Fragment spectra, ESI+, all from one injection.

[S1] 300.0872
91.054 5 C7H7+
119.050 34 C8H7O+
120.053 3
147.044 100 C9H7O2+
148.047 11
149.024 2
157.066 4
184.076 7 C12H10NO+
185.061 4
212.071 7 C13H10NO2+ (loss of C3H4O3)
213.056 14
222.056 4
240.066 19 C14H10NO3+ (loss of C2H4O2)
241.052 6
241.070 5
251.059 5
268.061 34 C15H10NO4+ (loss of CH4O)
269.069 30 C15H11NO4+•
270.073 7
300.088 5 precursor
Call: Tentative composition C16H14NO5+. A better scan would help confirm this. tR 3.3 min.

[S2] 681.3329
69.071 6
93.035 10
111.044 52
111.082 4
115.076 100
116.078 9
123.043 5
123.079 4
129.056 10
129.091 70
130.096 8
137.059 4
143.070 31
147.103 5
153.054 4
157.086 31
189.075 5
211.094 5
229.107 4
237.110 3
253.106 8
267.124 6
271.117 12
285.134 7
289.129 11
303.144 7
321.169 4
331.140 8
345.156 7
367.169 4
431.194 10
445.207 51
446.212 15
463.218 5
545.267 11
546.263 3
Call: Small ions: 115.076 C6H11O2+, 111.044 C6H7O2+. tR 4.8 min.

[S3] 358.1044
145.038 4
154.065 2
163.075 2
199.086 10 C12H11N2O+
211.081 2
225.066 6 C13H9N2O2+
226.072 3
227.082 16 C13H11N2O2+
253.060 7
254.065 3
255.077 32 C14H11N2O3+
256.079 5
281.058 9
282.058 4
283.072 100 C15H11N2O4+ (loss of C2H5NO2)
284.074 18
285.072 3
309.051 33 C16H9N2O5+ (loss of CH7NO)
310.054 3
Call: Tentative composition C17H16N3O6+. tR 2.8 min.

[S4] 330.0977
141.071 2
148.040 12 C8H6NO2+
149.053 3
157.065 11 C11H9O+
165.054 5 C9H9O3+
167.048 3
169.066 3
174.055 5 C10H8NO2+
185.060 36 C12H9O2+
186.063 5
192.065 6 C10H10NO3+
197.059 7
202.109 4
213.055 100 C13H9O3+
214.059 13
241.050 66 C14H9O4+ (loss of C3H7NO2)
242.053 11
243.062 3
266.080 2
269.045 27 C15H9O5+ (loss of C2H7NO)
270.049 4
295.062 3
312.087 54 C17H14NO5+ (loss of H2O)
313.090 9
330.098 24 precursor
Call: C17H16NO6+; most likely C17H15NO6 as [M+H]+. No structure assigned. tR 2.9 min.

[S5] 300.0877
139.054 5 C11H7+
148.039 6 C8H6NO2+
162.056 7 C9H8NO2+
163.062 3
166.062 5
167.048 4
184.076 9 C12H10NO+
193.053 4
194.059 36
195.064 8
212.071 41 C13H10NO2+ (loss of C3H4O3)
213.076 5
222.055 100 C14H8NO2+ (loss of C2H6O3)
223.060 15
239.055 4
240.065 19
241.069 4
256.062 4 C14H10NO4+ (loss of C2H4O)
257.067 2
268.061 16 C15H10NO4+ (loss of CH4O)
269.067 8
285.062 3
300.087 39 precursor
Call: C16H14NO5+; most likely C16H13NO5 as [M+H]+. No structure assigned. tR 2.4 min.

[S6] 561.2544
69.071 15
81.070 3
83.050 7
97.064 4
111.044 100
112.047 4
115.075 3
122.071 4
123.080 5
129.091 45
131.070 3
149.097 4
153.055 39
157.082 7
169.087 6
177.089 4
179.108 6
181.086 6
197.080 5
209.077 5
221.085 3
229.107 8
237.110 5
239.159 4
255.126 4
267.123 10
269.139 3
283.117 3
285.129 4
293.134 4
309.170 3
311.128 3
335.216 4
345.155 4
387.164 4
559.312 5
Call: Small ions: 169.087 C9H13O3+, 153.055 C8H9O3+, 111.044 C6H7O2+. tR 4.6 min.

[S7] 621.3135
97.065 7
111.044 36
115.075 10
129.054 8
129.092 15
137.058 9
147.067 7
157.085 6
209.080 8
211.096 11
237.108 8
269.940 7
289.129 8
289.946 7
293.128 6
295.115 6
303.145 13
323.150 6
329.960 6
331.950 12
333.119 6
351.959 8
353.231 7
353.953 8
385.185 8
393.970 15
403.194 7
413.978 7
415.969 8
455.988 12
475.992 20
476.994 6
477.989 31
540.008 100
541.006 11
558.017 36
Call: Small ions: 111.044 C6H7O2+, 97.065 C6H9O+. tR 4.3 min.

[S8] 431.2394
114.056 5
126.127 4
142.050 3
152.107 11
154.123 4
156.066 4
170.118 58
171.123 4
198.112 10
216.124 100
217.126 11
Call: Possibly a dimer of the ion at 216.124. Small ions: 170.118 C9H16NO2+, 152.107 C9H14NO+. Formula candidates: C20H35N2O8+ 0.46. tR 2.6 min.

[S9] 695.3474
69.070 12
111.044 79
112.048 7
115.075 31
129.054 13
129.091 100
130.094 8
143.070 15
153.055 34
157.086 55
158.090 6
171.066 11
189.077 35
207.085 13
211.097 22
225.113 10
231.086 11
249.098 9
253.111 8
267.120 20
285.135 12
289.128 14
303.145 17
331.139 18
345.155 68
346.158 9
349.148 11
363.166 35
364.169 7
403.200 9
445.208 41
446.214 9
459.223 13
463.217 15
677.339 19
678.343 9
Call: Neutral losses: H2O to 677.339. Small ions: 157.086 C8H13O3+, 153.055 C8H9O3+, 129.091 C7H13O2+, 111.044 C6H7O2+, 69.070 C5H9+. tR 4.6 min.

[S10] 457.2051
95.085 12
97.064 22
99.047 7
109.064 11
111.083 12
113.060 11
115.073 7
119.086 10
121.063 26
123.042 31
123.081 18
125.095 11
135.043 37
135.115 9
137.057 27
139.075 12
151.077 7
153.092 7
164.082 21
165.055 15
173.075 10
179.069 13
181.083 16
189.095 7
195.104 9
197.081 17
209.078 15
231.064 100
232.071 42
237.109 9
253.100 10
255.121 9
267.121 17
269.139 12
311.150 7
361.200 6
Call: Small ions: 164.082 C8H10N3O+, 119.086 C9H11+, 113.060 C6H9O2+, 95.085 C7H11+. tR 4.5 min.

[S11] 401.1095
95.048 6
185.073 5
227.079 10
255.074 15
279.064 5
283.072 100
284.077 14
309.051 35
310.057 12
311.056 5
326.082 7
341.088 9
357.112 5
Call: Formula candidates: C18H17N4O7+ 0.50. tR 2.7 min.

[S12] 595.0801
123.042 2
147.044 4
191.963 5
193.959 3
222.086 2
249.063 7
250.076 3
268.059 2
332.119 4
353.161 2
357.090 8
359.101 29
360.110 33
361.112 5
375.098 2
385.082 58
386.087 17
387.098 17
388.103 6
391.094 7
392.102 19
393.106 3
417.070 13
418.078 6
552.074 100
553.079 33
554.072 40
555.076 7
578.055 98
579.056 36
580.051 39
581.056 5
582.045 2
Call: Neutral losses: NH3 to 578.055, HNCO to 552.074. tR 3.3 min.

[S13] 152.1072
79.055 6 C6H7+ (loss of C3H7NO)
91.053 22 C7H7+ (loss of C2H7NO)
92.057 10
94.065 9 C6H8N+ (loss of C3H6O)
96.044 20 C5H6NO+ (loss of C4H8)
97.052 18
105.071 5
107.084 9
108.079 6
110.060 63 C6H8NO+ (loss of C3H6)
117.057 5
119.049 11
122.061 71 C7H8NO+ (loss of C2H6)
123.062 8
136.076 100 C8H10NO+ (loss of CH4)
137.084 99 C8H11NO+•
152.110 12
Call: C9H14NO+; most likely C9H13NO as [M+H]+. No structure assigned. tR 3.4 min.

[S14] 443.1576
102.090 3
113.068 3
148.039 12 C8H6NO2+
189.053 6
202.109 5 C9H16NO4+
216.127 4
241.048 7
267.123 3
268.056 3
269.045 17 C15H9O5+
270.055 3
285.185 3
286.071 100 C15H12NO5+
287.074 21
288.076 6
296.055 21 C14H8N4O4+•
297.061 7
298.068 10 C11H12N3O7+
299.069 3
312.087 10 C17H14NO5+
338.103 20 C19H16NO5+
339.105 8
340.121 19
341.125 5
342.061 3
363.099 3
380.124 20 C20H18N3O5+ (loss of CH5NO2)
381.125 4
383.123 28
384.108 60 C20H18NO7+ (loss of CH5N3)
385.114 19
386.118 4
409.111 3
426.136 8
427.135 4
443.156 80 precursor
Call: Tentative composition C21H23N4O7+. tR 2.7 min.
Chance of each structure for C21H22N4O7 [M+H]+: NC(N)=NCCCC(N=c1oc2c(c(O)c1-c1ccc(O)cc1)C(=O)CC(O)=C2)C(=O)O 0.11; NC(N)=NCCCC(NC(=O)COc1ccc2c(c1)OC(=Cc1ccco1)C2=O)C(=O)O 0.08; N=C(N)NCCCC(NC(=O)c1cc(O)c2c(c1)Cc1cc(O)cc(O)c1C2=O)C(=O)O (in silico) 0.05; not listed 0.76

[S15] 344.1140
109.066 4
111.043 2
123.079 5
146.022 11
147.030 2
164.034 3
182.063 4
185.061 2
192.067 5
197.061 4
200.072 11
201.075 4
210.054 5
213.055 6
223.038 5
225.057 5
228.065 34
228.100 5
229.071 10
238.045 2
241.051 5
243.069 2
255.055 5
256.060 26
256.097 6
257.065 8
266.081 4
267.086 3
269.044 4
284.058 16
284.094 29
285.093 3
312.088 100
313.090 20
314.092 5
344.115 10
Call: Neutral losses: CH4O to 312.088, C2H4O2 to 284.094. tR 3.7 min.

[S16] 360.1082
148.039 7 C8H6NO2+
149.042 2
157.065 5 C11H9O+
185.063 6
186.061 2
194.059 3
197.062 6
205.085 2
213.056 33 C13H9O3+
214.053 4
222.055 7 C14H8NO2+
225.056 2
240.064 4
241.050 31 C14H9O4+
242.051 7
243.065 5 C14H11O4+
268.065 5
269.044 17 C15H9O5+ (loss of C3H9NO2)
270.047 5
286.072 100 C15H12NO5+ (loss of C3H6O2)
287.075 21
288.081 4
Call: Tentative composition C18H18NO7+. tR 2.3 min.

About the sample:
Organism or sample type: Coniochaeta discospora
Mass spectrometer: impact HD
Preparation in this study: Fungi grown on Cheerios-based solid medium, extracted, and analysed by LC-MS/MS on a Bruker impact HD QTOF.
Material: fungal culture extract
Medium: Cheerios-based medium
Study: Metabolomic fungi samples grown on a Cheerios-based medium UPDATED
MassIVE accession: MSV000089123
